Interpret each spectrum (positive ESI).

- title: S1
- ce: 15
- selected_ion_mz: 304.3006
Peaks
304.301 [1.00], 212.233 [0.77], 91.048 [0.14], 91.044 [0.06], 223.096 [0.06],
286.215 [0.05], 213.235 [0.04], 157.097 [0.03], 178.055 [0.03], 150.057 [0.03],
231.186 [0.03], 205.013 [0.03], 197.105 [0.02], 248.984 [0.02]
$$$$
The ion is C21H38N+. A better scan would help confirm this. It comes off at 4.9 min.

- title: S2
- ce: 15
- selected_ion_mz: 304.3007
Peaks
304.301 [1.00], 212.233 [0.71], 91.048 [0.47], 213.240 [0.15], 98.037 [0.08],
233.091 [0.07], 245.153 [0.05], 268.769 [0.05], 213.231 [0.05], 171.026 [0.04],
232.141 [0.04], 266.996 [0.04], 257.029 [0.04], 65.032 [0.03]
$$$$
The ion is C21H38N+. A better scan would help confirm this. Some main peaks are unassigned, so the spectrum may be mixed. It comes off at 4.6 min.

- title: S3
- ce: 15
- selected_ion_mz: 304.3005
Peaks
212.234 [1.00] (C14H30N+ (loss of C7H8)), 304.304 [0.80], 304.297 [0.68] (C21H38N+ (precursor)), 91.048 [0.61], 189.992 [0.14],
287.203 [0.12], 58.057 [0.08], 64.054 [0.08], 290.228 [0.06], 213.235 [0.06],
213.243 [0.06], 205.012 [0.06], 242.913 [0.05], 285.014 [0.05]
$$$$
[M]+ of C21H38N: Benzododecinium, CCCCCCCCCCCC[N+](C)(C)Cc1ccccc1, or an isomer much like it. A better scan would help confirm this. It comes off at 4.9 min.
Structure candidates for C21H38N [M]+, most likely first: Benzododecinium, CCCCCCCCCCCC[N+](C)(C)Cc1ccccc1 91%; none of these 9%

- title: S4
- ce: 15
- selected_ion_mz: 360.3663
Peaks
360.365 [1.00] (C25H46N+ (precursor)), 268.299 [0.48] (C18H38N+ (loss of C7H8)), 268.293 [0.12], 269.303 [0.05], 149.018 [0.03],
91.045 [0.03], 91.048 [0.03], 270.305 [0.03], 92.050 [0.02] (C6H6N+), 358.369 [0.02],
269.297 [0.02], 297.283 [0.02], 171.144 [0.01], 261.876 [0.01]
$$$$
Likely Cetalkonium, CCCCCCCCCCCCCCCC[N+](C)(C)Cc1ccccc1 or a close isomer (C25H46N, [M]+). A better scan would help confirm this. It comes off at 4.7 min.
Structure candidates for C25H46N [M]+, most likely first: Cetalkonium, CCCCCCCCCCCCCCCC[N+](C)(C)Cc1ccccc1 76%; none of these 24%

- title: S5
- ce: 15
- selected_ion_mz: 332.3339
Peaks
332.334 [1.00], 240.266 [0.50] (C16H34N+ (loss of C7H8)), 91.048 [0.16], 241.271 [0.11], 242.274 [0.02],
92.052 [0.01], 94.914 [0.01], 83.014 [0.01], 209.238 [0.01], 308.064 [0.01],
57.082 [0.01], 233.139 [0.01], 292.711 [0.01], 91.080 [0.01]
$$$$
Likely Benzyl-dimethyl-tetradecylammonium, CCCCCCCCCCCCCC[N+](C)(C)Cc1ccccc1 or a close isomer (C23H42N, [M]+). Likely class: Benzene and substituted derivatives. A better scan would help confirm this. It comes off at 4.6 min.
Structure candidates for C23H42N [M]+, most likely first: Benzyl-dimethyl-tetradecylammonium, CCCCCCCCCCCCCC[N+](C)(C)Cc1ccccc1 86%; none of these 14%

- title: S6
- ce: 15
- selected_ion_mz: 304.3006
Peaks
212.235 [1.00] (C14H30N+ (loss of C7H8)), 304.301 [0.67] (C21H38N+ (precursor)), 91.048 [0.23], 157.062 [0.07], 81.062 [0.06],
120.070 [0.05], 245.164 [0.05], 120.075 [0.04], 136.961 [0.04], 262.944 [0.03],
231.040 [0.03], 200.099 [0.02], 214.250 [0.02], 58.892 [0.02]
$$$$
Likely Benzododecinium, CCCCCCCCCCCC[N+](C)(C)Cc1ccccc1 or a close isomer (C21H38N, [M]+). Likely class: Benzene and substituted derivatives. A better scan would help confirm this. It comes off at 4.9 min.
Structure candidates for C21H38N [M]+, most likely first: Benzododecinium, CCCCCCCCCCCC[N+](C)(C)Cc1ccccc1 88%; none of these 12%

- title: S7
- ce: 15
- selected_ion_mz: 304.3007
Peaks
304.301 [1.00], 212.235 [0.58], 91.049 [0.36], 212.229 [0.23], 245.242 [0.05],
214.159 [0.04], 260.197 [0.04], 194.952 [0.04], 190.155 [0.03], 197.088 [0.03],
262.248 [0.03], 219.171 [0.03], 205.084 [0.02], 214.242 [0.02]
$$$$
The ion is C21H38N+. A better scan would help confirm this. It comes off at 4.9 min.

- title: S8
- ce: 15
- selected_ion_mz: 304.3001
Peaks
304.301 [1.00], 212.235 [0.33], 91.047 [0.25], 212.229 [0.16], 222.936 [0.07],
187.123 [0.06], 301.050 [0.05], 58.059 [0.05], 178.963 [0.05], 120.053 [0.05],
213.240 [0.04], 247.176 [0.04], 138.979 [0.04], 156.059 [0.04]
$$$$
Tentatively Benzododecinium, CCCCCCCCCCCC[N+](C)(C)Cc1ccccc1 or a related isomer (C21H38N, [M]+). It comes off at 5.0 min.

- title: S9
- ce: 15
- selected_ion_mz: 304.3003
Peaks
304.297 [1.00] (C21H38N+ (precursor)), 212.234 [0.86] (C14H30N+ (loss of C7H8)), 304.304 [0.85], 91.047 [0.32], 230.244 [0.13],
191.154 [0.10], 203.991 [0.09], 193.070 [0.09], 133.094 [0.08], 250.961 [0.07],
265.237 [0.07], 209.879 [0.07], 92.050 [0.06], 178.958 [0.06]
$$$$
Likely Benzododecinium, CCCCCCCCCCCC[N+](C)(C)Cc1ccccc1 or a close isomer (C21H38N, [M]+). A better scan would help confirm this. It comes off at 4.7 min.
Structure candidates for C21H38N [M]+, most likely first: Benzododecinium, CCCCCCCCCCCC[N+](C)(C)Cc1ccccc1 88%; none of these 12%

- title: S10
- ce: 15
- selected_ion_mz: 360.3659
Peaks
360.366 [1.00], 268.299 [0.62] (C18H38N+ (loss of C7H8)), 91.047 [0.08], 91.050 [0.07], 269.308 [0.04],
269.299 [0.04], 118.085 [0.04], 106.061 [0.02], 344.017 [0.02], 81.063 [0.02],
212.051 [0.02], 58.058 [0.01], 52.006 [0.01], 169.029 [0.01]
$$$$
Likely Cetalkonium, CCCCCCCCCCCCCCCC[N+](C)(C)Cc1ccccc1 or a close isomer (C25H46N, [M]+). A better scan would help confirm this. It comes off at 4.5 min.
Structure candidates for C25H46N [M]+, most likely first: Cetalkonium, CCCCCCCCCCCCCCCC[N+](C)(C)Cc1ccccc1 77%; none of these 23%

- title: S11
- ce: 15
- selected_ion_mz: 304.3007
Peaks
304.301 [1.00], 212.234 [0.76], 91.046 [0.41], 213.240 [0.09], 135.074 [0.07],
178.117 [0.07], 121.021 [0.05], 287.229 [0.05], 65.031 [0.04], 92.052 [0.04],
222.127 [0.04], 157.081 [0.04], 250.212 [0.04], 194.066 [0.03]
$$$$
The ion is C21H38N+. A better scan would help confirm this. Some main peaks are unassigned, so the spectrum may be mixed. It comes off at 4.6 min.

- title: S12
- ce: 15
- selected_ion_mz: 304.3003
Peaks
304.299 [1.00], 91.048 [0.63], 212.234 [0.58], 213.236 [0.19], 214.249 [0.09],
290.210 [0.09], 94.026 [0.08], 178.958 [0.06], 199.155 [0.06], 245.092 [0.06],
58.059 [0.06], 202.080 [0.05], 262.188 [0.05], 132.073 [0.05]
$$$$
The ion is C21H38N+. A better scan would help confirm this. Some main peaks are unassigned, so the spectrum may be mixed. It comes off at 5.0 min.

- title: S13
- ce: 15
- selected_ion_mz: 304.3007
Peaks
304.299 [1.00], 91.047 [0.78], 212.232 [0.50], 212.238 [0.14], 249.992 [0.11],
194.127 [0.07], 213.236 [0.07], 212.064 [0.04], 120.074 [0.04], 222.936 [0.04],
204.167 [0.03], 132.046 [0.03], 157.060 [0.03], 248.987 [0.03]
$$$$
The ion is C21H38N+. A better scan would help confirm this. Some main peaks are unassigned, so the spectrum may be mixed. It comes off at 4.8 min.

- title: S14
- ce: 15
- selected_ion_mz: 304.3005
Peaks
304.300 [1.00] (C21H38N+ (precursor)), 212.235 [0.94] (C14H30N+ (loss of C7H8)), 91.047 [0.55], 266.998 [0.09], 213.230 [0.07],
265.015 [0.06], 182.081 [0.05], 70.057 [0.05], 248.987 [0.05], 208.110 [0.04],
178.994 [0.04], 213.051 [0.04], 92.052 [0.04], 146.075 [0.04]
$$$$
Tentatively Benzododecinium, CCCCCCCCCCCC[N+](C)(C)Cc1ccccc1 or a related isomer (C21H38N, [M]+). It comes off at 4.9 min.
Structure candidates for C21H38N [M]+, most likely first: Benzododecinium, CCCCCCCCCCCC[N+](C)(C)Cc1ccccc1 56%; none of these 44%

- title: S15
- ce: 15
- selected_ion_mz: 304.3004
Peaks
304.301 [1.00] (C21H38N+ (precursor)), 212.235 [0.91] (C14H30N+ (loss of C7H8)), 91.049 [0.32], 135.902 [0.26], 213.236 [0.15],
250.968 [0.13], 214.240 [0.06], 147.073 [0.06], 230.245 [0.05], 92.056 [0.05],
192.977 [0.05], 284.716 [0.04], 302.139 [0.04], 189.118 [0.04]
$$$$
[M]+ of C21H38N: Benzododecinium, CCCCCCCCCCCC[N+](C)(C)Cc1ccccc1, or an isomer much like it. Likely class: Benzene and substituted derivatives. A better scan would help confirm this. It comes off at 4.7 min.
Structure candidates for C21H38N [M]+, most likely first: Benzododecinium, CCCCCCCCCCCC[N+](C)(C)Cc1ccccc1 91%; none of these 9%

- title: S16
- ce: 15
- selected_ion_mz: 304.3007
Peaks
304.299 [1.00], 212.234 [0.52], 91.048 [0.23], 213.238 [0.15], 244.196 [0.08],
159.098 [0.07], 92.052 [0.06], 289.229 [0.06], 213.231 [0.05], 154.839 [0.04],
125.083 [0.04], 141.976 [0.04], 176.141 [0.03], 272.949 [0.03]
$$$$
The ion is C21H38N+. A better scan would help confirm this. It comes off at 4.7 min.

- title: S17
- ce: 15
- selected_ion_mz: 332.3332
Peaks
332.333 [1.00] (C23H42N+ (precursor)), 240.266 [0.50] (C16H34N+ (loss of C7H8)), 91.047 [0.25], 241.270 [0.11], 92.050 [0.02],
243.165 [0.01], 213.056 [0.01], 152.201 [0.01], 169.845 [0.01], 68.033 [0.01],
279.860 [0.01], 65.031 [0.01], 54.040 [0.01], 119.956 [0.01]
$$$$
Likely Benzyl-dimethyl-tetradecylammonium, CCCCCCCCCCCCCC[N+](C)(C)Cc1ccccc1 or a close isomer (C23H42N, [M]+). Likely class: Benzene and substituted derivatives. A better scan would help confirm this. It comes off at 4.5 min.
Structure candidates for C23H42N [M]+, most likely first: Benzyl-dimethyl-tetradecylammonium, CCCCCCCCCCCCCC[N+](C)(C)Cc1ccccc1 85%; none of these 15%

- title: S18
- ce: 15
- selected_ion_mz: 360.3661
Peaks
360.365 [1.00] (C25H46N+ (precursor)), 268.298 [0.55] (C18H38N+ (loss of C7H8)), 91.048 [0.11], 269.303 [0.07], 92.051 [0.03],
149.960 [0.02], 270.306 [0.02], 299.123 [0.02], 323.805 [0.02], 171.087 [0.02],
328.945 [0.01], 253.085 [0.01], 267.803 [0.01], 276.079 [0.01]
$$$$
Likely Cetalkonium, CCCCCCCCCCCCCCCC[N+](C)(C)Cc1ccccc1 or a close isomer (C25H46N, [M]+). A better scan would help confirm this. It comes off at 4.9 min.
Structure candidates for C25H46N [M]+, most likely first: Cetalkonium, CCCCCCCCCCCCCCCC[N+](C)(C)Cc1ccccc1 77%; none of these 23%

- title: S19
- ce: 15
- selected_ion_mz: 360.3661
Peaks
360.366 [1.00], 268.299 [0.68] (C18H38N+ (loss of C7H8)), 91.047 [0.26], 269.303 [0.09], 92.050 [0.06],
328.972 [0.05], 326.991 [0.03], 300.240 [0.03], 344.756 [0.03], 269.296 [0.03],
345.190 [0.02], 286.131 [0.02], 319.987 [0.02], 357.743 [0.02]
$$$$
Tentatively Cetalkonium, CCCCCCCCCCCCCCCC[N+](C)(C)Cc1ccccc1 or a related isomer (C25H46N, [M]+). A better scan would help confirm this. It comes off at 5.0 min.
Structure candidates for C25H46N [M]+, most likely first: Cetalkonium, CCCCCCCCCCCCCCCC[N+](C)(C)Cc1ccccc1 58%; benzyl-diethyl-tetradecylazanium, CCCCCCCCCCCCCC[N+](CC)(CC)Cc1ccccc1 3%; none of these 39%

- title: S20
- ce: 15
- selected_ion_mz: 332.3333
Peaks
332.333 [1.00] (C23H42N+ (precursor)), 240.266 [0.50] (C16H34N+ (loss of C7H8)), 91.048 [0.20], 241.270 [0.09], 92.052 [0.01],
58.058 [0.01], 164.946 [0.01], 282.874 [0.01], 312.880 [0.01], 264.884 [0.01],
69.064 [0.01], 305.231 [0.01], 292.824 [0.01], 92.048 [0.01]
$$$$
Likely Benzyl-dimethyl-tetradecylammonium, CCCCCCCCCCCCCC[N+](C)(C)Cc1ccccc1 or a close isomer (C23H42N, [M]+). Likely class: Benzene and substituted derivatives. A better scan would help confirm this. It comes off at 4.8 min.
Structure candidates for C23H42N [M]+, most likely first: Benzyl-dimethyl-tetradecylammonium, CCCCCCCCCCCCCC[N+](C)(C)Cc1ccccc1 87%; none of these 13%

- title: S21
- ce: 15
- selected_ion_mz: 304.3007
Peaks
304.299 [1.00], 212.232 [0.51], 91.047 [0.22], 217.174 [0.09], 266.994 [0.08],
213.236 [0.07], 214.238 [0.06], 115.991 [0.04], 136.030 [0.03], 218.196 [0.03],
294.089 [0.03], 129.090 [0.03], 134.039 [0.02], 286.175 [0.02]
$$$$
The ion is C21H38N+. A better scan would help confirm this. It comes off at 4.6 min.

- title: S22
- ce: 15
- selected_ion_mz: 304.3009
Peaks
304.300 [1.00] (C21H38N+ (precursor)), 212.236 [0.67] (C14H30N+ (loss of C7H8)), 91.047 [0.31], 213.236 [0.07], 193.162 [0.06],
121.022 [0.05], 92.049 [0.05], 151.030 [0.04], 188.143 [0.04], 186.126 [0.04],
291.246 [0.04], 173.130 [0.03], 178.120 [0.03], 263.103 [0.03]
$$$$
[M]+ of C21H38N: Benzododecinium, CCCCCCCCCCCC[N+](C)(C)Cc1ccccc1, or an isomer much like it. Likely class: Benzene and substituted derivatives. A better scan would help confirm this. It comes off at 4.8 min.
Structure candidates for C21H38N [M]+, most likely first: Benzododecinium, CCCCCCCCCCCC[N+](C)(C)Cc1ccccc1 91%; none of these 9%

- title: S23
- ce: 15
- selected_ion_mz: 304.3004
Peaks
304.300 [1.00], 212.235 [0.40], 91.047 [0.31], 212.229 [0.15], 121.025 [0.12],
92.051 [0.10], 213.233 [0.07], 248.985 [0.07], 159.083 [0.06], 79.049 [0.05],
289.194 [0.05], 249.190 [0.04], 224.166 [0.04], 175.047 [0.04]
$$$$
Tentatively Benzododecinium, CCCCCCCCCCCC[N+](C)(C)Cc1ccccc1 or a related isomer (C21H38N, [M]+). It comes off at 4.7 min.

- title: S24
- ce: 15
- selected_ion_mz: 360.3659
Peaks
360.365 [1.00] (C25H46N+ (precursor)), 268.299 [0.34] (C18H38N+ (loss of C7H8)), 91.049 [0.14], 269.303 [0.05], 269.102 [0.04],
232.200 [0.02], 155.075 [0.02], 270.244 [0.02], 312.186 [0.02], 143.933 [0.02],
254.242 [0.01], 346.218 [0.01], 313.381 [0.01], 334.240 [0.01]
$$$$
Likely Cetalkonium, CCCCCCCCCCCCCCCC[N+](C)(C)Cc1ccccc1 or a close isomer (C25H46N, [M]+). A better scan would help confirm this. It comes off at 4.8 min.
Structure candidates for C25H46N [M]+, most likely first: Cetalkonium, CCCCCCCCCCCCCCCC[N+](C)(C)Cc1ccccc1 77%; none of these 23%

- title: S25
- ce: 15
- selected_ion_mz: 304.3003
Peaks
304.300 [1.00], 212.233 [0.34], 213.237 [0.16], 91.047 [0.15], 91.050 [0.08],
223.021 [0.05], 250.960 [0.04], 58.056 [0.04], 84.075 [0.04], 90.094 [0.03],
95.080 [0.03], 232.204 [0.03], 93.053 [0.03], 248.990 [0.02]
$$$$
The ion is C21H38N+. A better scan would help confirm this. It comes off at 4.7 min.

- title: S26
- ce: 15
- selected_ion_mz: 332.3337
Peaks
332.333 [1.00] (C23H42N+ (precursor)), 240.266 [0.47] (C16H34N+ (loss of C7H8)), 91.047 [0.22], 241.271 [0.09], 92.051 [0.02],
108.076 [0.01], 323.886 [0.01], 242.271 [0.01], 250.995 [0.01], 231.121 [0.01],
103.085 [0.01], 246.027 [0.01], 242.005 [0.01], 297.224 [0.01]
$$$$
Likely Benzyl-dimethyl-tetradecylammonium, CCCCCCCCCCCCCC[N+](C)(C)Cc1ccccc1 or a close isomer (C23H42N, [M]+). Likely class: Benzene and substituted derivatives. A better scan would help confirm this. It comes off at 4.7 min.
Structure candidates for C23H42N [M]+, most likely first: Benzyl-dimethyl-tetradecylammonium, CCCCCCCCCCCCCC[N+](C)(C)Cc1ccccc1 85%; none of these 15%

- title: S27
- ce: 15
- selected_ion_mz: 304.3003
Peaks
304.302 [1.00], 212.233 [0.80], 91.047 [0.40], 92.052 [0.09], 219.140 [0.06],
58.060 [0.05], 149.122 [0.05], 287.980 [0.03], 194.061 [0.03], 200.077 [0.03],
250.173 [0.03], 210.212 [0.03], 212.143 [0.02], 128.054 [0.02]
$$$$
The ion is C21H38N+. A better scan would help confirm this. Some main peaks are unassigned, so the spectrum may be mixed. It comes off at 5.0 min.

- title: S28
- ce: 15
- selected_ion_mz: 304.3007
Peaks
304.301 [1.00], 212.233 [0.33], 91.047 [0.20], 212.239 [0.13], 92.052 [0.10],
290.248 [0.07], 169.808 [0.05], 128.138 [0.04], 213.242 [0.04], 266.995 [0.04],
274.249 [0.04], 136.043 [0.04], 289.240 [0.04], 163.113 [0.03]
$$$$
The ion is C21H38N+. A better scan would help confirm this. It comes off at 4.9 min.

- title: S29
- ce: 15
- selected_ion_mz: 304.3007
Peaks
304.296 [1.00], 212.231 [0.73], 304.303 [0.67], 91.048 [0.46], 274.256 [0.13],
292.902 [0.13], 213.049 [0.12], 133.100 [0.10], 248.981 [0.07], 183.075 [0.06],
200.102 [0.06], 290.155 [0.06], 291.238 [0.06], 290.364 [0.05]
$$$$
The ion is C21H38N+. A better scan would help confirm this. It comes off at 4.8 min.

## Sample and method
Instrument: Waters SYNAPT G2-S
